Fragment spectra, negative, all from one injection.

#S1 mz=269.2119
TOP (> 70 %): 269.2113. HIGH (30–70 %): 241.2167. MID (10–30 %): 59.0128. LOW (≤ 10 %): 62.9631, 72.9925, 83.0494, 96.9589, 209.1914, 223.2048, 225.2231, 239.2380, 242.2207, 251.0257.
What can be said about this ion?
Ion formula C16H29O3-; adduct and structure open.

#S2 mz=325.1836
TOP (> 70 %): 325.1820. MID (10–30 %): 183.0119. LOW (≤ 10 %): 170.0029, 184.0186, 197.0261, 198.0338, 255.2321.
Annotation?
Ion formula C18H29O3S-; adduct and structure open.

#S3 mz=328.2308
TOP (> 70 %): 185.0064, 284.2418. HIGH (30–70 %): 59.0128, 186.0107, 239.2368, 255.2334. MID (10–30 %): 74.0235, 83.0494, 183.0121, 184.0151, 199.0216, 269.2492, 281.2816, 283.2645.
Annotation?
By mass alone: 74.0235 C2H4NO2-, 59.0128 C2H3O2-. Often a marker: 74.0235 (glycinate); isomers are possible.

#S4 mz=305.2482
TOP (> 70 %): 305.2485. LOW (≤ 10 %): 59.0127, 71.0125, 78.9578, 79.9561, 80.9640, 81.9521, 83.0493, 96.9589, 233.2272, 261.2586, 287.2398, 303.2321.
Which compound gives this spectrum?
Mass differences fit CO2 to 261.2586. By mass alone: 71.0125 C3H3O2-, 59.0127 C2H3O2-.

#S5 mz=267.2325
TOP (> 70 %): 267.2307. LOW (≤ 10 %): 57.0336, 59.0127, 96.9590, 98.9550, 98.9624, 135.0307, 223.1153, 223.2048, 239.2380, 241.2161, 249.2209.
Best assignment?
Best ion formula, uncertain: C17H31O2-.

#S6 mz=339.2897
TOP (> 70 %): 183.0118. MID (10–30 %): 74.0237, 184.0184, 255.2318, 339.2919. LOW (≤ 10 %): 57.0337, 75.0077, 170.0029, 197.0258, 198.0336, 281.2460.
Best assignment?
Best ion formula, uncertain: C21H39O3-. Another ion of the same compound would help confirm this.

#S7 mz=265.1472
TOP (> 70 %): 96.9588 [HO4S-], 265.1465 [C12H25O4S- (precursor)]. LOW (≤ 10 %): 263.2379.
What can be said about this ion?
Likely formula C12H26O4S ([M-H]-, ion C12H25O4S-). Class: Organic sulfuric acids and derivatives.
Chance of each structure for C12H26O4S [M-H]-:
- Dodecyl sulfate, CCCCCCCCCCCCOS(=O)(=O)O: 0.26
- dodecan-5-yl hydrogen sulfate, CCCCCCCC(CCCC)OS(=O)(=O)O: 0.05
- dodecan-4-yl hydrogen sulfate, CCCCCCCCC(CCC)OS(=O)(=O)O: 0.04
- dodecan-6-yl hydrogen sulfate, CCCCCCC(CCCCC)OS(=O)(=O)O: 0.04
- not listed: 0.61

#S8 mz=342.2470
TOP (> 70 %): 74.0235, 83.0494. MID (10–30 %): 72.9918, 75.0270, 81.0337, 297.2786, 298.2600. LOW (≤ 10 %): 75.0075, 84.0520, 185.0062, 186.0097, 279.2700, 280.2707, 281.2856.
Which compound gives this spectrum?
Ranked ion formulas (unconfirmed): C19H36NO2S- (44% of fragment height). By mass alone: 75.0075 C2H3O3-, 74.0235 C2H4NO2-, 72.9918 C2HO3-. Often a marker: 74.0235 (glycinate); isomers are possible.

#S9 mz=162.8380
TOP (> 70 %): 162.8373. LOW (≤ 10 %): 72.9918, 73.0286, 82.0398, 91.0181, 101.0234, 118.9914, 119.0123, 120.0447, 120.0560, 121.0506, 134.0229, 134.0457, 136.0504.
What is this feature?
Unassigned.

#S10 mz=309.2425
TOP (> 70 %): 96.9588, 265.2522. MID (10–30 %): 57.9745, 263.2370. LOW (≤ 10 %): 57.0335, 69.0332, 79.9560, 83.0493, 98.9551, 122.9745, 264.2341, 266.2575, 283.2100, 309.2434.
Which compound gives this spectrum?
Best ion formula, uncertain: C19H33O3-.

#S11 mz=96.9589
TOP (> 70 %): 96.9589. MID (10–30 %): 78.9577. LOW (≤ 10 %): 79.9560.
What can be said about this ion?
Ion formula HO4S-; adduct and structure open. Possibly formed in the source.

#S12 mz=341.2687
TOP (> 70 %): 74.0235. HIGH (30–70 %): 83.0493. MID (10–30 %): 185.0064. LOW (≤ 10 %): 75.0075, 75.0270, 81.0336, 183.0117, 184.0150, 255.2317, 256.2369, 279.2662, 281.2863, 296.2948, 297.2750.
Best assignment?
Likely formula C20H38O4 ([M-H]-, ion C20H37O4-).

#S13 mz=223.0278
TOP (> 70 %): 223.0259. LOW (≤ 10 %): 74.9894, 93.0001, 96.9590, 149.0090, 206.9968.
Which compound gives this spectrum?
Ranked ion formulas (unconfirmed): C8H7N4O2S- (91% of fragment height).

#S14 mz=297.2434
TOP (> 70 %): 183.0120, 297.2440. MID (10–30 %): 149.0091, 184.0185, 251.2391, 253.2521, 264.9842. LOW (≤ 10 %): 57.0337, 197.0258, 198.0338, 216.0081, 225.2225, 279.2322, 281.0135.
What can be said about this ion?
Ion formula C18H33O3-; adduct and structure open.

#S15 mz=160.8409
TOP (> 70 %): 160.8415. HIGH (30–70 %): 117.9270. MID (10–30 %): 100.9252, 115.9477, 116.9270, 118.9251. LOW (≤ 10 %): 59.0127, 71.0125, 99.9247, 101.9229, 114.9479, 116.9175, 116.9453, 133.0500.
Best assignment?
Unassigned.

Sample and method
Study organism: Rattus norvegicus
Acquired on: Thermo Q Exactive HF-X Orbitrap
This injection: method: negative ion mode, reversed phase HSS T3; material: Rat H9C2 cell line; chromatography: Reversed phase; ACQUITY UPLC HSS T3 (100 x 2.1mm,1.8um)
Project: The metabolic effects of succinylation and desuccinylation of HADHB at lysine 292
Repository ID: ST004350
